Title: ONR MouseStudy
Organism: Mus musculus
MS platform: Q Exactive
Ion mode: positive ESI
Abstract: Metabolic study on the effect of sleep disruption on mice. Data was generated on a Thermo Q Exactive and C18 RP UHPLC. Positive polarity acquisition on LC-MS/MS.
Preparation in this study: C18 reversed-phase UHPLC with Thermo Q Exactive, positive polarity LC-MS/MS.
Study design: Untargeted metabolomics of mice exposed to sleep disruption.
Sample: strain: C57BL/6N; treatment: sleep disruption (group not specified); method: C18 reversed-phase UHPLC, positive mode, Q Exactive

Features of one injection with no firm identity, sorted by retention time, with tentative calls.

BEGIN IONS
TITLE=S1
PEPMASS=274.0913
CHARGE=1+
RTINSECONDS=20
60.0449 177 C2H6NO+
70.0655 493 C4H8N+
84.0445 214 C4H6NO+
84.0809 579 C5H10N+
97.0284 298 C5H5O2+
114.0662 437
121.0284 691 C7H5O2+
130.0499 442 C5H8NO3+
137.0458 999
142.0500 210 C6H8NO3+
167.0338 324 C8H7O4+
197.0443 238 C9H9O5+ (H8NNaO2 lost)
238.0708 241
274.0945 260
END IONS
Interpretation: Tentative composition C9H17NNaO7+. This ion alone may not settle the call.

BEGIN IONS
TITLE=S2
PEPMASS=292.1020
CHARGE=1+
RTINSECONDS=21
60.0448 268 C2H6NO+
70.0654 352 C4H8N+
72.0811 315 C4H10N+
84.0445 231 C4H6NO+
84.0809 999 C5H10N+
118.0862 246 C5H12NO2+
121.0284 755 C7H5O2+
130.0499 232 C5H8NO3+
130.0863 573 C6H12NO2+
138.0550 254 C7H8NO2+
167.0339 421 C8H7O4+
197.0446 296 C9H9O5+ (H10NNaO3 lost)
274.0916 387
274.1278 212
END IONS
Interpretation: Tentative composition C9H19NNaO8+. This ion alone may not settle the call.

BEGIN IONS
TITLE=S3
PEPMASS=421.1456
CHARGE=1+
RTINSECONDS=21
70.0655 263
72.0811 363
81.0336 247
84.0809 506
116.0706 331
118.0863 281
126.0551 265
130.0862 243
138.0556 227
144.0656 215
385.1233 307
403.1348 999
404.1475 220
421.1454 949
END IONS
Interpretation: Precursor loses H2O to 403.1348, 2 H2O to 385.1233. Ranked ion formulas (unconfirmed): C16H25N2O11+ 0.58. The first would be C16H24N2O11 as [M+H]+. If C16H25N2O11+: assigned ions: 403.1348 C16H23N2O10+, 385.1233 C16H21N2O9+, 144.0656 C6H10NO3+, 138.0556 C7H8NO2+, 130.0862 C6H12NO2+, 126.0551 C6H8NO2+, 118.0863 C5H12NO2+, 116.0706 C5H10NO2+, 84.0809 C5H10N+, 81.0336 C5H5O+, 72.0811 C4H10N+, 70.0655 C4H8N+. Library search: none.

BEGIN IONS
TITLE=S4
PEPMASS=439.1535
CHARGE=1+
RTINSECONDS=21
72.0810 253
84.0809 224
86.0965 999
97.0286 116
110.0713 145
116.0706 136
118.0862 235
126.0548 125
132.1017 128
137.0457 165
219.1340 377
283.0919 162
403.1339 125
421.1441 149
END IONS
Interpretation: Precursor loses H2O to 421.1441, 2 H2O to 403.1339. By mass alone: 118.0862 C5H12NO2+, 116.0706 C5H10NO2+, 97.0286 C5H5O2+, 86.0965 C5H12N+, 84.0809 C5H10N+, 72.0810 C4H10N+. Possible markers: 86.0965 (leucine or isoleucine immonium), 84.0809 (lysine or pipecolate immonium). No confident formula. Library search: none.

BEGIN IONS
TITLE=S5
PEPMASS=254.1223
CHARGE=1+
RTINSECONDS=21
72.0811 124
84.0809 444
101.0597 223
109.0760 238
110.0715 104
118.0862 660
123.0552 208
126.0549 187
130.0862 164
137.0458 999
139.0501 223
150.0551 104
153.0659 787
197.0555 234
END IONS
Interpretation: Tentative composition C9H20NO7+. This ion alone may not settle the call.

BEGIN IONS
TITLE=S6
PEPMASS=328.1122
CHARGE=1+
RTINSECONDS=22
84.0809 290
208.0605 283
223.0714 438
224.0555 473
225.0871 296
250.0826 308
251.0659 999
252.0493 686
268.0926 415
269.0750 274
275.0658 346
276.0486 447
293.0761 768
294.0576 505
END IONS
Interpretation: Likely metal adduct ion.

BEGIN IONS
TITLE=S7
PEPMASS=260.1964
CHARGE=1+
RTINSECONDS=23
72.0810 39
84.0809 999 C5H10N+
85.0842 53
86.0965 719 C5H12N+
101.1073 44 C5H13N2+
129.1021 209 C6H13N2O+
130.0498 101 C5H8NO3+
130.0862 121 C6H12NO2+
147.0763 144 C5H11N2O3+
147.1127 130 C6H15N2O2+
148.0603 98
215.1391 50 C10H19N2O3+ (C2H7N lost)
243.1702 105 C12H23N2O3+ (NH3 lost)
260.1964 202 C12H26N3O3+ (precursor)
END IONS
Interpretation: [M+H]+ of C12H25N3O3; probably H-Lys-Leu-OH, CC(C)CC(NC(=O)C(N)CCCCN)C(=O)O or a near isomer. Class: Carboxylic acids and derivatives.
Candidates for C12H25N3O3 [M+H]+, with the chance of each: Lysyl-Isoleucine, CCC(C)C(NC(=O)C(N)CCCCN)C(=O)O (0.09); isoleucyl-lysine, CCC(C)C(N)C(=O)NC(CCCCN)C(=O)O (0.05); H-Lys-Leu-OH, CC(C)CC(NC(=O)C(N)CCCCN)C(=O)O (0.05); 6-amino-2-(2-aminohexanoylamino)hexanoic acid, CCCCC(N)C(=O)NC(CCCCN)C(=O)O (0.03); not listed (0.78)

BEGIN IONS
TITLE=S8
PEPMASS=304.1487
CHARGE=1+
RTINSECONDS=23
70.0654 209 C4H8N+
72.0810 968 C4H10N+
84.0809 486 C5H10N+
86.0965 999 C5H12N+
116.0706 555 C5H10NO2+
129.1021 386 C6H13N2O+
130.0498 135 C5H8NO3+
130.0862 163 C6H12NO2+
132.1019 406 C6H14NO2+
133.0607 427 C4H9N2O3+
143.1179 558 C7H15N2O+
148.0604 245 C5H10NO4+
171.1492 188 C9H19N2O+
304.1479 134 C12H22N3O6+ (precursor)
END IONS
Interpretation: Likely formula C12H21N3O6 ([M+H]+, ion C12H22N3O6+).
